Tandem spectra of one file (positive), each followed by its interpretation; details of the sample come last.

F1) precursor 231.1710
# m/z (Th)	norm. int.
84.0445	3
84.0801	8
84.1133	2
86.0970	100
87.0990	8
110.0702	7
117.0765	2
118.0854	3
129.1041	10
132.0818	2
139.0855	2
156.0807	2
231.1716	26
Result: Ion C11H23N2O3+, likely [M+H]+ of C11H22N2O3; structure open. A better scan would help confirm this. (p = 0.93). RT 1.1 min.
Candidates for C11H22N2O3 [M+H]+, with the chance of each: 0.30 CCCCNCC(=O)NC(C(=O)O)C(C)C; 0.11 Leucylvaline, CC(C)CC(N)C(=O)NC(C(=O)O)C(C)C; 0.06 H-Ile-Val-OH, CCC(C)C(N)C(=O)NC(C(=O)O)C(C)C; 0.04 Valylleucine, CC(C)CC(NC(=O)C(N)C(C)C)C(=O)O; 0.49 other
Peaks: 231.1716 = C11H23N2O3+ precursor; 86.0970 = C5H12N+; 84.0801 = C5H10N+

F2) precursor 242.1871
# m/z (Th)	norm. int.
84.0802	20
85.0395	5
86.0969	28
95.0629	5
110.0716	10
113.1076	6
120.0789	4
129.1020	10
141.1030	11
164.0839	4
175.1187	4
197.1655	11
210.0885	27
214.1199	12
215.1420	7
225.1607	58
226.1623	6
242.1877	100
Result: Composition C12H24N3O2+; not identified further. A better scan would help confirm this. (p = 0.96). RT 0.7 min.
Candidates for C12H25N3O3 [M+H-H2O]+, with the chance of each: 0.18 H-Lys-Leu-OH, CC(C)CC(NC(=O)C(N)CCCCN)C(=O)O; 0.82 other
Peaks: 242.1877 = C12H24N3O2+ precursor; 225.1607 = C12H21N2O2+ loss of NH3; 197.1655 = C11H21N2O+ loss of CH3NO; 141.1030 = C7H13N2O+; 129.1020 = C6H13N2O+; 113.1076 = C6H13N2+; 110.0716 = C5H8N3+; 86.0969 = C5H12N+; 85.0395 = C3H5N2O+; 84.0802 = C5H10N+

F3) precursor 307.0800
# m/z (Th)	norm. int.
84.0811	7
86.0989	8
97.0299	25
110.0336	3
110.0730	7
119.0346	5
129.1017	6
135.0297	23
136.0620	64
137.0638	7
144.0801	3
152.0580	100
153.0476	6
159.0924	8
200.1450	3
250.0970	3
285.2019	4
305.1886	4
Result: By mass alone: 159.0924 C10H11N2+, 84.0811 C5H10N+. RT 1.1 min.

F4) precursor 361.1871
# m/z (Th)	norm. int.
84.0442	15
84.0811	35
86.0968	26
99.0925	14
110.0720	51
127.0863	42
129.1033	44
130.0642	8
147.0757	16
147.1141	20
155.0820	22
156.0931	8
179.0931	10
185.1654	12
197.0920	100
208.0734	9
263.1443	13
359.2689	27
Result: By mass alone: 129.1033 C6H13N2O+, 99.0925 C5H11N2+, 86.0968 C5H12N+, 84.0811 C5H10N+, 84.0442 C4H6NO+. Commonly read as 86.0968 (leucine or isoleucine immonium), 84.0811 (lysine or pipecolate immonium), though other structures fit. Tentative formulas, best first: C18H25N4O4+ 0.20. RT 0.9 min.

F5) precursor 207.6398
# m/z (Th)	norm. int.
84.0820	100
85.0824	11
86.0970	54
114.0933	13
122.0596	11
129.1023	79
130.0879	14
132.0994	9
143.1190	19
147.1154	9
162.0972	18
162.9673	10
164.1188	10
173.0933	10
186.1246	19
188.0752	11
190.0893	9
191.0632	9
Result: No annotation. RT 0.8 min.

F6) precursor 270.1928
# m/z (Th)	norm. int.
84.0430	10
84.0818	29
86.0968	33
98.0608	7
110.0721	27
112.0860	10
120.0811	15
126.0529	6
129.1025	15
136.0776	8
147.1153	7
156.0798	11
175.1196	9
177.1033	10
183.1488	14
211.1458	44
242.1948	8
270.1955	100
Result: By mass alone: 120.0811 C8H10N+, 86.0968 C5H12N+. Commonly read as 120.0811 (phenylalanine immonium), 86.0968 (leucine or isoleucine immonium), though other structures fit. RT 1.0 min.

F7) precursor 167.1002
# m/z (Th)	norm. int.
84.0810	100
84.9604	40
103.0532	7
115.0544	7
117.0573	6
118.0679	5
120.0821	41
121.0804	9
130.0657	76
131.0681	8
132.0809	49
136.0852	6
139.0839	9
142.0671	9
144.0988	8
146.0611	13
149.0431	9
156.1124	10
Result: No confident match or formula. RT 0.9 min.

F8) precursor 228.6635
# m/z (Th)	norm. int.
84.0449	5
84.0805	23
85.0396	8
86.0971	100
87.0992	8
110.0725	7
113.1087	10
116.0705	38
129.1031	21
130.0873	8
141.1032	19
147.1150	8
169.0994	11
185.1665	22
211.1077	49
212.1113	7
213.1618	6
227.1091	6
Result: Unassigned. RT 1.0 min.

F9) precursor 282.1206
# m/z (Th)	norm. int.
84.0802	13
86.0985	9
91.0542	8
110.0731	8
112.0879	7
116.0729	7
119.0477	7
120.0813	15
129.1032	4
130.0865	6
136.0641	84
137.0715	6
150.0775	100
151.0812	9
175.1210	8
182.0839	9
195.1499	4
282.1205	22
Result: Tentative composition C11H16N5O4+. (p = 0.69). RT 0.7 min.
Peaks: 282.1205 = C11H16N5O4+ precursor; 150.0775 = C6H8N5+; 137.0715 = C7H9N2O+; 136.0641 = C7H8N2O+•; 130.0865 = C6H12NO2+; 129.1032 = C6H13N2O+; 120.0813 = C8H10N+; 112.0879 = C5H10N3+; 91.0542 = C7H7+; 84.0802 = C5H10N+

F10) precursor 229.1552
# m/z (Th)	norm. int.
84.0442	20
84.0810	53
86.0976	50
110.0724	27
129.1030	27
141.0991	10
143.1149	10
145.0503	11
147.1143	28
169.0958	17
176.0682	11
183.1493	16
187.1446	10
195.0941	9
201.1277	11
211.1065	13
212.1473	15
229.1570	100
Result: Tentative composition C11H21N2O3+. (p = 0.84). RT 0.8 min.
Peaks: 229.1570 = C11H21N2O3+ precursor; 187.1446 = C9H19N2O2+ loss of C2H2O; 183.1493 = C10H19N2O+ loss of CH2O2; 147.1143 = C6H15N2O2+ loss of C5H6O; 129.1030 = C6H13N2O+; 86.0976 = C5H12N+; 84.0810 = C5H10N+; 84.0442 = C4H6NO+

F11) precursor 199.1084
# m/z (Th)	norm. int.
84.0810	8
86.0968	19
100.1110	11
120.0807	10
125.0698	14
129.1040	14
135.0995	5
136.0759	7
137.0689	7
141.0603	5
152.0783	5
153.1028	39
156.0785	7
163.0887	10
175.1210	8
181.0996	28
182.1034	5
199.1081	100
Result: Ion C9H15N2O3+, likely [M+H]+ of C9H14N2O3; structure open. RT 0.6 min.

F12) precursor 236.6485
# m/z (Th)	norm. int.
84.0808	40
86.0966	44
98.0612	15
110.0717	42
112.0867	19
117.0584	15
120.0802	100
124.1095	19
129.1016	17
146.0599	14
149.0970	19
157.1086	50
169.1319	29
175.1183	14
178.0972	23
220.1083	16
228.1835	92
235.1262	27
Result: Not annotated. RT 0.7 min.

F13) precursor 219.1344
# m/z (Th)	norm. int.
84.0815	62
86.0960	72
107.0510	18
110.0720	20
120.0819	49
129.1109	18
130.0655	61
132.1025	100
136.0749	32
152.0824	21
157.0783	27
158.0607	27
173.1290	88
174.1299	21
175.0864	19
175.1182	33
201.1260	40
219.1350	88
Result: Ion C9H19N2O4+, likely [M+H]+ of C9H18N2O4; structure open. (p = 0.81). RT 0.7 min.
Candidates for C9H18N2O4 [M+H]+, with the chance of each: 0.09 Serylleucine, CC(C)CC(NC(=O)C(N)CO)C(=O)O; 0.03 Ser-Ile, CCC(C)C(NC(=O)C(N)CO)C(=O)O; 0.88 other
Peaks: 219.1350 = C9H19N2O4+ precursor; 173.1290 = C8H17N2O2+ loss of CH2O2; 132.1025 = C6H14NO2+ loss of C3H5NO2; 130.0655 = C9H8N+ loss of H11NO4; 120.0819 = C8H10N+ loss of CH9NO4; 86.0960 = C5H12N+; 84.0815 = C5H10N+

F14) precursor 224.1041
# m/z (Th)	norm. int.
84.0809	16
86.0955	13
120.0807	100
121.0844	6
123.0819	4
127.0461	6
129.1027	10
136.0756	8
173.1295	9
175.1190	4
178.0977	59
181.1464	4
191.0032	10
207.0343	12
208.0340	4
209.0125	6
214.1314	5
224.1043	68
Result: Tentative composition C10H14N3O3+. A better scan would help confirm this. (p = 0.74). RT 0.8 min.
Peaks: 224.1043 = C10H14N3O3+ precursor; 178.0977 = C9H12N3O+ loss of CH2O2; 136.0756 = C8H10NO+ loss of C2H4N2O2; 120.0807 = C8H10N+; 84.0809 = C5H10N+

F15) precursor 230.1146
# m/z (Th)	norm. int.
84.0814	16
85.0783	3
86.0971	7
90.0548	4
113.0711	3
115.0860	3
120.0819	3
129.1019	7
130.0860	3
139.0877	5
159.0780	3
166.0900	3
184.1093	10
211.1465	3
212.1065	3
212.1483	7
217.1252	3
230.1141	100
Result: Tentative composition C9H16N3O4+. This spectrum alone may not be enough to confirm it. (p = 0.79). RT 0.6 min.
Peaks: 230.1141 = C9H16N3O4+ precursor; 184.1093 = C8H14N3O2+ loss of CH2O2; 159.0780 = C6H11N2O3+ loss of C3H5NO; 139.0877 = C7H11N2O+ loss of C2H5NO3; 130.0860 = C6H12NO2+; 129.1019 = C6H13N2O+; 120.0819 = C8H10N+; 115.0860 = C5H11N2O+; 113.0711 = C5H9N2O+; 90.0548 = C3H8NO2+; 86.0971 = C5H12N+; 84.0814 = C5H10N+

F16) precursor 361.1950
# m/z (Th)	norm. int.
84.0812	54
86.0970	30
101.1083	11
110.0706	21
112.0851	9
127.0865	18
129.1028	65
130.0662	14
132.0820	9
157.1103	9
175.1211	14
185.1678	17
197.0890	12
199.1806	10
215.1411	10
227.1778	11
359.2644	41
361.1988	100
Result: By mass alone: 132.0820 C9H10N+, 130.0662 C9H8N+, 101.1083 C5H13N2+, 86.0970 C5H12N+, 84.0812 C5H10N+. Commonly read as 130.0662 (indole methylene), 86.0970 (leucine or isoleucine immonium), 84.0812 (lysine or pipecolate immonium), though other structures fit. RT 1.0 min.

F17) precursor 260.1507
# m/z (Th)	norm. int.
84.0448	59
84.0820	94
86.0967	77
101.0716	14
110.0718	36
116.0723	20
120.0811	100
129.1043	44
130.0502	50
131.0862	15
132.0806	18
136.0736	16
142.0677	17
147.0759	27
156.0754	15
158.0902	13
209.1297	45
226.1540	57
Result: Tentative composition C12H22NO5+. This spectrum alone may not be enough to confirm it. (p = 0.65). RT 1.0 min.
Peaks: 132.0806 = C9H10N+; 131.0862 = C10H11+; 130.0502 = C5H8NO3+; 120.0811 = C8H10N+; 86.0967 = C5H12N+; 84.0820 = C5H10N+; 84.0448 = C4H6NO+

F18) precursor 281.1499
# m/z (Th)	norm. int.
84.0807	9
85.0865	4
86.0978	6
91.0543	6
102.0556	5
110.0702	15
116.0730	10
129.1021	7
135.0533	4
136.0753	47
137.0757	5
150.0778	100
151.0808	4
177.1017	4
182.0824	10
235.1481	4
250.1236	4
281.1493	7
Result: Tentative composition C14H21N2O4+. RT 0.8 min.

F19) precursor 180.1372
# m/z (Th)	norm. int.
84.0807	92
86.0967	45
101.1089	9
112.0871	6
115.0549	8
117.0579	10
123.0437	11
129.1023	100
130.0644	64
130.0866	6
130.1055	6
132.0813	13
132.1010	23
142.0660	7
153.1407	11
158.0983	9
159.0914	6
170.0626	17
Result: By mass alone: 112.0871 C5H10N3+, 86.0967 C5H12N+, 84.0807 C5H10N+. Commonly read as 86.0967 (leucine or isoleucine immonium), 84.0807 (lysine or pipecolate immonium), though other structures fit. RT 1.0 min.

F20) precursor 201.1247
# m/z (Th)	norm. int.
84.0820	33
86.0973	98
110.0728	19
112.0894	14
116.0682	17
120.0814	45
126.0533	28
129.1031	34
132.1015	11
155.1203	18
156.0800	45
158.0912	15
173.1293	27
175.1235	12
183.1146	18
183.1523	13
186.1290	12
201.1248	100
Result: Ion C9H17N2O3+, likely [M+H]+ of C9H16N2O3; structure open. Class: Carboxylic acids and derivatives. A better scan would help confirm this. (p = 0.76). RT 1.0 min.
Peaks: 201.1248 = C9H17N2O3+ precursor; 183.1146 = C9H15N2O2+ loss of H2O; 173.1293 = C8H17N2O2+ loss of CO; 132.1015 = C6H14NO2+ loss of C3H3NO; 129.1031 = C6H13N2O+ loss of C3H4O2; 120.0814 = C8H10N+ loss of CH7NO3; 86.0973 = C5H12N+; 84.0820 = C5H10N+

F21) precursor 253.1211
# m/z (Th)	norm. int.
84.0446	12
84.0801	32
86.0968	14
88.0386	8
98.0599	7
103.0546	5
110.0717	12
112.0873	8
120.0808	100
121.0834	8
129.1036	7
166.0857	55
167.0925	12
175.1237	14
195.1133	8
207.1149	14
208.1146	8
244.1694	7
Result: Tentatively Ser-phe, NC(CO)C(=O)NC(Cc1ccccc1)C(=O)O or a related isomer (C12H16N2O4, [M+H]+). (p = 0.59). RT 1.0 min.
Candidates for C12H16N2O4 [M+H]+, with the chance of each: 0.32 Ser-phe, NC(CO)C(=O)NC(Cc1ccccc1)C(=O)O; 0.68 other
Peaks: 207.1149 = C11H15N2O2+ loss of CH2O2; 195.1133 = C10H15N2O2+ loss of C2H2O2; 175.1237 = C11H15N2+ loss of CH2O4; 129.1036 = C6H13N2O+; 120.0808 = C8H10N+; 103.0546 = C8H7+; 98.0599 = C5H8NO+; 88.0386 = C3H6NO2+; 86.0968 = C5H12N+; 84.0801 = C5H10N+; 84.0446 = C4H6NO+

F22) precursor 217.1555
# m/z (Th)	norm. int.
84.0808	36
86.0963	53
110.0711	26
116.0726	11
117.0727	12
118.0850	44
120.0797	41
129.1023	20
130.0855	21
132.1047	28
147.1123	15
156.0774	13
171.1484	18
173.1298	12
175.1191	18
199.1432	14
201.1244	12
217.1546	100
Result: Ion C10H21N2O3+, likely [M+H]+ of C10H20N2O3; structure open. RT 0.6 min.

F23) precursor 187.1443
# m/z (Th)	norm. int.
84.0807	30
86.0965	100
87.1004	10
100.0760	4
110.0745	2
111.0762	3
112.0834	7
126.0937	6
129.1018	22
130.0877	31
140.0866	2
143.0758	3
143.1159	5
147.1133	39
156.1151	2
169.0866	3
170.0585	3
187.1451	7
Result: Ion C9H19N2O2+, likely [M+H]+ of C9H18N2O2; structure open. (p = 0.77). RT 0.7 min.
Peaks: 187.1451 = C9H19N2O2+ precursor; 147.1133 = C6H15N2O2+ loss of C3H4; 130.0877 = C6H12NO2+ loss of C3H7N; 129.1018 = C6H13N2O+ loss of C3H6O; 86.0965 = C5H12N+; 84.0807 = C5H10N+

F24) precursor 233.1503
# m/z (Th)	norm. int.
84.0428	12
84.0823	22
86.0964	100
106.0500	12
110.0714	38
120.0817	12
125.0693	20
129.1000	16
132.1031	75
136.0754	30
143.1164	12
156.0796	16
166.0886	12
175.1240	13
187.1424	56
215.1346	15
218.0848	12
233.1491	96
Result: Ion C10H21N2O4+, likely [M+H]+ of C10H20N2O4; structure open. A better scan would help confirm this. (p = 0.76). RT 0.7 min.
Peaks: 233.1491 = C10H21N2O4+ precursor; 136.0754 = C8H10NO+ loss of C2H11NO3; 132.1031 = C6H14NO2+; 120.0817 = C8H10N+; 106.0500 = C3H8NO3+; 86.0964 = C5H12N+

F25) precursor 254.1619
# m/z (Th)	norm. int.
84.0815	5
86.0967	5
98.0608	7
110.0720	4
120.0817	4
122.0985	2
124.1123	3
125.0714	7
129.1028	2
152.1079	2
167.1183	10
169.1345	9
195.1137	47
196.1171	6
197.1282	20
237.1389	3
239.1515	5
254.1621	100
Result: Tentatively Verpacamide A, NC(N)=NCCCC1NC(=O)C2CCCN2C1=O or a related isomer (C11H19N5O2, [M+H]+). (p = 0.60). RT 0.7 min.
Candidates for C11H19N5O2 [M+H]+, with the chance of each: 0.60 Verpacamide A, NC(N)=NCCCC1NC(=O)C2CCCN2C1=O; 0.40 other
Peaks: 254.1621 = C11H20N5O2+ precursor; 197.1282 = C10H17N2O2+ loss of CH3N3; 195.1137 = C10H15N2O2+ loss of CH5N3; 169.1345 = C9H17N2O+ loss of C2H3N3O; 167.1183 = C9H15N2O+ loss of C2H5N3O; 152.1079 = C9H14NO+; 129.1028 = C6H13N2O+; 125.0714 = C6H9N2O+; 124.1123 = C8H14N+; 120.0817 = C8H10N+; 110.0720 = C5H8N3+; 98.0608 = C5H8NO+; 86.0967 = C5H12N+; 84.0815 = C5H10N+

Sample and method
MS platform: maXis
Method: maXis
Run type: blank
Dataset: UCSF E lenta cultures of 30 isolates
Accession: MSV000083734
